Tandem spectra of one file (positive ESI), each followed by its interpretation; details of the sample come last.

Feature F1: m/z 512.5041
256.265 | 100.0 [C16H34NO+]
257.262 | 15.9
257.308 | 3.4
274.271 | 7.0
283.260 | 67.3
284.266 | 12.9
284.292 | 6.9
512.503 | 37.2 [C32H66NO3+ precursor]
Assignment: Ion formula C32H66NO3+; adduct and structure open. A better scan would help confirm this. Estimated probability 0.97. Elutes at 10.7 min.

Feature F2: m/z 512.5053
228.235 | 18.1
256.263 | 100.0 [C16H34NO+]
257.265 | 15.5
274.273 | 4.8 [C16H36NO2+]
283.264 | 80.3 [C18H35O2+]
284.265 | 15.6
311.291 | 9.6
512.501 | 45.7 [C32H66NO3+ precursor]
Assignment: Ion formula C32H66NO3+; adduct and structure open. A better scan would help confirm this. Estimated probability 0.97. Elutes at 10.8 min.

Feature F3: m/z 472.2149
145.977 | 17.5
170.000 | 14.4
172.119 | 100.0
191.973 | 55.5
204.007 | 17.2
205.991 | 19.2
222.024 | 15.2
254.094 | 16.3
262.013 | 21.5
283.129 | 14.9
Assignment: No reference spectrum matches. No confident formula. By mass alone: 172.119 C6H14N5O+. Elutes at 10.8 min.

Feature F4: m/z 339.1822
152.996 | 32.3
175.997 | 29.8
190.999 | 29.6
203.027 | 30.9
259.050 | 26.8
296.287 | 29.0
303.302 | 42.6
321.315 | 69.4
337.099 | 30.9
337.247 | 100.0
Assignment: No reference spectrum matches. No confident formula. Elutes at 10.9 min.

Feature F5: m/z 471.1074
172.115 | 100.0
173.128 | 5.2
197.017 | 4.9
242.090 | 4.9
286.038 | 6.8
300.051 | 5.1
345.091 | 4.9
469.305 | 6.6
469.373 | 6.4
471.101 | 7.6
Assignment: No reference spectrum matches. Formula candidates: C19H23N2O10S+ (82% of fragment height). Elutes at 11.3 min.

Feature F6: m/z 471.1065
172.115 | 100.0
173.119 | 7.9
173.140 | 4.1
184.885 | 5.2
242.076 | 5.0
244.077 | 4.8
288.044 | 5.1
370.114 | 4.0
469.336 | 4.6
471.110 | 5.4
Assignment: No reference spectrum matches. Formula candidates: C19H23N2O10S+ (72% of fragment height). Elutes at 11.3 min.

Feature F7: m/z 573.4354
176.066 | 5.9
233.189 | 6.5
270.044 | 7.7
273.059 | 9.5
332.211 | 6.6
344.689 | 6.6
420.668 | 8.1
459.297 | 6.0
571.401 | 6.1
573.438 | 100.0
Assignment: Ion formula probably C32H61O8+. Elutes at 11.4 min.

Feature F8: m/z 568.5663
202.035 | 5.6
231.125 | 5.1
283.261 | 39.5
284.296 | 72.5 [C18H38NO+]
285.262 | 9.2
285.298 | 30.3
302.312 | 5.1
311.293 | 78.4 [C20H39O2+]
312.323 | 39.9
568.566 | 100.0 [C36H74NO3+ precursor]
Assignment: Ion formula probably C36H74NO3+. A better scan would help confirm this. Estimated probability 0.86. Elutes at 11.6 min.

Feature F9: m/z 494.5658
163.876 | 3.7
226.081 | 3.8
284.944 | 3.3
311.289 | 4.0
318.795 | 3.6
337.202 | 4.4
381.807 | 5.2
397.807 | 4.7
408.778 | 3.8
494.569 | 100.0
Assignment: Ion formula probably C34H72N+. Elutes at 11.6 min.

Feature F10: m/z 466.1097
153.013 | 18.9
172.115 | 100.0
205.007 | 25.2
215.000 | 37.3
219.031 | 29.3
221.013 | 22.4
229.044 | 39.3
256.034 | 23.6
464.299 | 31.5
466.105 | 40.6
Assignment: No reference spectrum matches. Formula candidates: C20H24N3O6S2+ (86% of fragment height). Elutes at 11.7 min.

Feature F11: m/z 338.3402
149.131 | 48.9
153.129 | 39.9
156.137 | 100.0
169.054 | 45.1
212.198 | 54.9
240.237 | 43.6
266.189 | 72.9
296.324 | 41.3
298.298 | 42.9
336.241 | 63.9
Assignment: Ion formula probably C22H44NO+. A better scan would help confirm this. Elutes at 11.7 min.

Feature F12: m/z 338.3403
149.133 | 100.0 [C11H17+]
153.130 | 30.3
156.141 | 14.4
163.148 | 50.3 [C12H19+]
167.145 | 23.4
170.155 | 19.4 [C10H20NO+]
177.163 | 14.2 [C13H21+]
181.159 | 19.2 [C12H21O+]
296.333 | 43.5
338.345 | 17.8 [C22H44NO+ precursor]
Assignment: Ion formula probably C22H44NO+. A better scan would help confirm this. Estimated probability 0.79. Elutes at 11.7 min.

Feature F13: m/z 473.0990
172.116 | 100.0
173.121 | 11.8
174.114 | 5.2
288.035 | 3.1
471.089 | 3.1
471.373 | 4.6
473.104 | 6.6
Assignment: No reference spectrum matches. Formula candidates: C20H22N2NaO8S+ (69% of fragment height). Elutes at 11.8 min.

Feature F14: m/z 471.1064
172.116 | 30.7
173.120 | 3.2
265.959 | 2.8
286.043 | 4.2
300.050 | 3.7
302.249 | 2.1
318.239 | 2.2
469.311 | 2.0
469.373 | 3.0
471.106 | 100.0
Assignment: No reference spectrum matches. Formula candidates: C19H23N2O10S+ (62% of fragment height). Elutes at 11.8 min.

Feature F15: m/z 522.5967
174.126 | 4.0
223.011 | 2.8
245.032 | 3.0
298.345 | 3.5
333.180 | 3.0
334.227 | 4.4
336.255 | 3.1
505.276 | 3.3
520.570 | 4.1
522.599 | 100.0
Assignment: Ion formula probably C36H76N+. Elutes at 11.8 min.

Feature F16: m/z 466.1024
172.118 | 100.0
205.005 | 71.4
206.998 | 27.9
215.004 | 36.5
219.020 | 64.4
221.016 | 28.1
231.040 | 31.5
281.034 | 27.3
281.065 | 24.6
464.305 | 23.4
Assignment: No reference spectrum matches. Formula candidates: C18H20N5O8S+ (87% of fragment height). By mass alone: 172.118 C6H14N5O+. Elutes at 12.6 min.

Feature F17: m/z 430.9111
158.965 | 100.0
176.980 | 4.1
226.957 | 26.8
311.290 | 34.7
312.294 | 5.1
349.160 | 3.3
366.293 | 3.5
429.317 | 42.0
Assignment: Likely inorganic or metal-containing ion. Estimated probability 0.80. Elutes at 14.6 min.

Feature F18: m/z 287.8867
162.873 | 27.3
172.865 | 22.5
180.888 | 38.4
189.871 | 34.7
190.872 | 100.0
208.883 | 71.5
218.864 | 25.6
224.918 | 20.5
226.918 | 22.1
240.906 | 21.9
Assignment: Likely inorganic or metal-containing ion. A better scan would help confirm this. Estimated probability 0.52. Elutes at 14.6 min.

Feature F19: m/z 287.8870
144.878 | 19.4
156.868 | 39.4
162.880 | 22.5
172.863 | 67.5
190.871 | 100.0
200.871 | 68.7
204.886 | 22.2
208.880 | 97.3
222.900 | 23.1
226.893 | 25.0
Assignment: Likely inorganic or metal-containing ion. A better scan would help confirm this. Estimated probability 0.78. Elutes at 14.8 min.

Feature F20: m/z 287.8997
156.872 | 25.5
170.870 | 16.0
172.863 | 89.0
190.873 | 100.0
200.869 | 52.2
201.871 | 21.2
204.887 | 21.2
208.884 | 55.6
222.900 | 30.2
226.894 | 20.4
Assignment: Likely inorganic or metal-containing ion. Estimated probability 0.80. Elutes at 14.8 min.

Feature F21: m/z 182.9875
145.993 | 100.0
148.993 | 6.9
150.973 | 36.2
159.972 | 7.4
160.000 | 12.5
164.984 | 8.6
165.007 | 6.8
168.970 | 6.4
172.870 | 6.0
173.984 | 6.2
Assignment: Ion formula probably C9H4NaOS+. A better scan would help confirm this. Much of the strong signal is not assigned to this ion. Elutes at 14.8 min.

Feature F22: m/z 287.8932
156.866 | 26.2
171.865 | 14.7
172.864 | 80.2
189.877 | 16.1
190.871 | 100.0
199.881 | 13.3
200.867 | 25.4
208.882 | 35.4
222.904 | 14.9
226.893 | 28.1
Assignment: Likely inorganic or metal-containing ion. A better scan would help confirm this. Estimated probability 0.72. Elutes at 14.9 min.

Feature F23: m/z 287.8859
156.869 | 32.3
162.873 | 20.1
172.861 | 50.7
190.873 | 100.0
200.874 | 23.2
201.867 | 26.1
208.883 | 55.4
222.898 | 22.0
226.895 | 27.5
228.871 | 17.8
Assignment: Likely inorganic or metal-containing ion. Estimated probability 0.80. Elutes at 14.9 min.

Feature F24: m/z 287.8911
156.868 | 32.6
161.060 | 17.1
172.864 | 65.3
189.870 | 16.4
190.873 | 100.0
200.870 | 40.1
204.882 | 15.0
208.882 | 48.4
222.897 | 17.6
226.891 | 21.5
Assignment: Likely inorganic or metal-containing ion. A better scan would help confirm this. Estimated probability 0.76. Elutes at 15.0 min.

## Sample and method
Sample: extract: acetonitrile; medium: 10% cheese curd agar; method: Bruker compact qTOF, 90% methanol; run type: medium control
Data set: 20200311 Pseudomonas psychrophila sp JB418 MS2
